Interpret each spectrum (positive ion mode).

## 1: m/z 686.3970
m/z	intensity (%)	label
70.064	9	C4H8N+
86.096	3	C5H12N+
112.087	7	C5H10N3+
127.086	2	C6H11N2O+
154.098	2	C7H12N3O+
155.081	6	C7H11N2O2+
157.108	6	C6H13N4O+
169.108	11	C7H13N4O+
183.149	2
197.103	16	C8H13N4O2+
211.144	2	C11H19N2O2+
214.130	4	C8H16N5O2+
215.139	5	C10H19N2O3+
217.133	4	C13H17N2O+
229.155	28	C11H21N2O3+
230.114	10	C9H16N3O4+
230.157	3
243.134	11	C11H19N2O4+
244.136	3
245.130	3
294.156	2
302.149	3	C16H20N3O3+
371.208	2	C20H27N4O3+
413.229	12
414.233	3
430.256	4
441.226	3
455.286	2
458.252	2
556.287	5	C27H38N7O6+
573.313	9	C27H41N8O6+
574.316	2
669.371	6	C33H49N8O7+ loss of NH3
670.374	2
684.388	7
686.396	100	C33H52N9O7+ precursor
Annotation: Tentatively CCC(C)C(NC(=O)C1CCCN1C(=O)C(Cc1ccccc1)NC(=O)C1CCCN1C(=O)CNC(=O)C(N)CCCNC(=N)N)C(=O)O or a related isomer (C33H51N9O7, [M+H]+). Class: Polypeptides. Elutes at 4.8 min.
Structure candidates for C33H51N9O7 [M+H]+, most likely first: CCC(C)C(NC(=O)C1CCCN1C(=O)C(Cc1ccccc1)NC(=O)C1CCCN1C(=O)CNC(=O)C(N)CCCNC(=N)N)C(=O)O (0.62); CC(C)CC(NC(=O)C1CCCN1C(=O)C(Cc1ccccc1)NC(=O)C1CCCN1C(=O)CNC(=O)C(N)CCCNC(=N)N)C(=O)O (in silico) (0.03); something else (0.35)

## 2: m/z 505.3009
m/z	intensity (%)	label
70.064	24	C4H8N+
86.096	9	C5H12N+
136.076	22	C8H10NO+
229.155	100	C11H21N2O3+
230.158	11
249.160	4	C14H21N2O2+
Annotation: Tentatively CCC(C)C(NC(=O)C1CCCN1C(=O)C(NC(=O)C(N)Cc1ccc(O)cc1)C(C)CC)C(=O)O or a related isomer (C26H40N4O6, [M+H]+). Elutes at 4.8 min.

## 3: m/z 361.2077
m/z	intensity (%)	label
70.064	100	C4H8N+
72.080	46	C4H10N+
84.044	8	C4H6NO+
84.080	14	C5H10N+
86.060	45	C4H8NO+
86.096	52	C5H12N+
89.108	11	C4H13N2+
104.053	8
110.071	17	C5H8N3+
113.070	23	C5H9N2O+
114.055	22	C5H8NO2+
116.070	36	C5H10NO2+
120.081	17
127.112	36	C8H15O+
129.102	24	C6H13N2O+
130.051	12	C5H8NO3+
131.082	47	C5H11N2O2+
143.118	69	C7H15N2O+
147.076	29	C5H11N2O3+
169.134	12	C9H17N2O+
171.113	44	C8H15N2O2+
183.150	10
191.066	7	C6H11N2O5+
201.122	11	C9H17N2O3+
211.143	8	C11H19N2O2+
217.135	7
227.103	8	C10H15N2O4+
229.155	10	C11H21N2O3+
244.129	75	C10H18N3O4+
245.132	13
257.185	10
263.139	9	C14H19N2O3+ loss of CH10N2O3
284.198	7
289.150	9	C11H21N4O5+ loss of C4H8O
298.156	31
361.207	62	C15H29N4O6+ precursor
Annotation: Ion formula probably C15H29N4O6+. This spectrum alone may not be enough to confirm it. Elutes at 4.8 min.

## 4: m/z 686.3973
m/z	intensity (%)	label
70.064	7	C4H8N+
86.096	2	C5H12N+
112.087	8	C5H10N3+
127.087	2	C6H11N2O+
154.097	2	C7H12N3O+
155.081	6	C7H11N2O2+
157.108	7	C6H13N4O+
169.108	12	C7H13N4O+
183.149	2
186.135	2	C7H16N5O+
197.103	16	C8H13N4O2+
198.107	2
214.130	4	C8H16N5O2+
215.139	3	C10H19N2O3+
217.133	4	C13H17N2O+
229.155	29	C11H21N2O3+
230.114	7	C9H16N3O4+
230.158	3
243.134	8
244.135	2
245.129	3	C14H17N2O2+
294.156	2
302.150	2	C16H20N3O3+
371.207	1
413.229	11
414.232	3
430.256	4
441.225	4	C22H29N6O4+
455.286	2
556.288	4	C27H38N7O6+
573.314	9	C27H41N8O6+
574.317	3
669.370	7	C33H49N8O7+ loss of NH3
670.374	3
684.389	4
686.397	100	C33H52N9O7+ precursor
Annotation: Tentatively CCC(C)C(NC(=O)C1CCCN1C(=O)C(Cc1ccccc1)NC(=O)C1CCCN1C(=O)CNC(=O)C(N)CCCNC(=N)N)C(=O)O or a related isomer (C33H51N9O7, [M+H]+). Class: Polypeptides. Elutes at 4.8 min.
Structure candidates for C33H51N9O7 [M+H]+, most likely first: CCC(C)C(NC(=O)C1CCCN1C(=O)C(Cc1ccccc1)NC(=O)C1CCCN1C(=O)CNC(=O)C(N)CCCNC(=N)N)C(=O)O (0.63); CC(C)CC(NC(=O)C1CCCN1C(=O)C(Cc1ccccc1)NC(=O)C1CCCN1C(=O)CNC(=O)C(N)CCCNC(=N)N)C(=O)O (in silico) (0.03); something else (0.34)

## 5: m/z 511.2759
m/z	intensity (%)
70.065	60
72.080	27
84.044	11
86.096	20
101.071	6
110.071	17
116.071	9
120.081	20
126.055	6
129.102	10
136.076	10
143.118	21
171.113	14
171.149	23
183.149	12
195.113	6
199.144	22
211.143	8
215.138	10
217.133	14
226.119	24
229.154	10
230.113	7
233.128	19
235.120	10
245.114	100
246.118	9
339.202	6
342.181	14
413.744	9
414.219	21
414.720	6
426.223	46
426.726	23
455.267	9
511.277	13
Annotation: Fragments with one fitting formula: 171.149 C9H19N2O+, 171.113 C8H15N2O2+, 143.118 C7H15N2O+, 136.076 C8H10NO+, 126.055 C6H8NO2+, 116.071 C5H10NO2+, 110.071 C5H8N3+, 101.071 C4H9N2O+, 86.096 C5H12N+, 70.065 C4H8N+. Elutes at 4.8 min.

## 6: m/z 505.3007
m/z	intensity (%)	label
70.065	19	C4H8N+
86.096	7	C5H12N+
136.076	19	C8H10NO+
229.155	100	C11H21N2O3+
230.159	12
249.161	4	C14H21N2O2+
Annotation: Tentatively CCC(C)C(NC(=O)C1CCCN1C(=O)C(NC(=O)C(N)Cc1ccc(O)cc1)C(C)CC)C(=O)O or a related isomer (C26H40N4O6, [M+H]+). Elutes at 4.8 min.

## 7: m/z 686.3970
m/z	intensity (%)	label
70.064	6	C4H8N+
112.087	6	C5H10N3+
127.087	1	C6H11N2O+
154.098	1	C7H12N3O+
155.082	6	C7H11N2O2+
157.109	6	C6H13N4O+
169.109	10	C7H13N4O+
186.136	1
197.104	13	C8H13N4O2+
198.106	1
214.130	3	C8H16N5O2+
217.134	3	C13H17N2O+
229.155	25	C11H21N2O3+
230.114	1
230.159	3
243.135	2
245.129	2	C14H17N2O2+
274.155	1	C15H20N3O2+
294.158	2
302.152	2
371.209	2
376.224	1
413.230	10	C21H29N6O3+
414.233	3
430.257	4
441.225	4	C22H29N6O4+
442.229	1
458.251	2	C22H32N7O4+
459.241	1
556.289	5
557.292	2
573.316	9
574.318	3
669.372	7	C33H49N8O7+ loss of NH3
670.377	3
686.399	100	C33H52N9O7+ precursor
Annotation: Tentatively CCC(C)C(NC(=O)C1CCCN1C(=O)C(Cc1ccccc1)NC(=O)C1CCCN1C(=O)CNC(=O)C(N)CCCNC(=N)N)C(=O)O or a related isomer (C33H51N9O7, [M+H]+). Class: Polypeptides. Elutes at 4.8 min.
Structure candidates for C33H51N9O7 [M+H]+, most likely first: CCC(C)C(NC(=O)C1CCCN1C(=O)C(Cc1ccccc1)NC(=O)C1CCCN1C(=O)CNC(=O)C(N)CCCNC(=N)N)C(=O)O (0.63); CC(C)CC(NC(=O)C1CCCN1C(=O)C(Cc1ccccc1)NC(=O)C1CCCN1C(=O)CNC(=O)C(N)CCCNC(=N)N)C(=O)O (in silico) (0.03); something else (0.34)

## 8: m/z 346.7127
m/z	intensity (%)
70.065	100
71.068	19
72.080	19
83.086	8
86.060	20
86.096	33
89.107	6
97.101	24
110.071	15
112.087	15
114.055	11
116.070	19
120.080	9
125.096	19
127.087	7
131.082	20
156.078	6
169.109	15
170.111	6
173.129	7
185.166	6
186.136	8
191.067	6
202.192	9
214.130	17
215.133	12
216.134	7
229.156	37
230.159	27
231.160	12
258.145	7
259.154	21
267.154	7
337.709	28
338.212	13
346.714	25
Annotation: Fragments with one fitting formula: 131.082 C5H11N2O2+, 127.087 C6H11N2O+, 125.096 C8H13O+, 116.070 C5H10NO2+, 114.055 C5H8NO2+, 112.087 C5H10N3+, 110.071 C5H8N3+, 97.101 C7H13+, 89.107 C4H13N2+, 86.096 C5H12N+, 86.060 C4H8NO+, 83.086 C6H11+, 70.065 C4H8N+. Elutes at 4.8 min.

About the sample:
Source: Burkholderia
Instrument: impact
Preparation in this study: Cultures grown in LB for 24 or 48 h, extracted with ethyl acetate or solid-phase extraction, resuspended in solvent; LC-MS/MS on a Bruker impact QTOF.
Strain: Burkholderia dolosa AU1058
Medium: LB
Extract: solid-phase extraction
Time: 48 h
Data set: Burkholderia trimethoprim LB
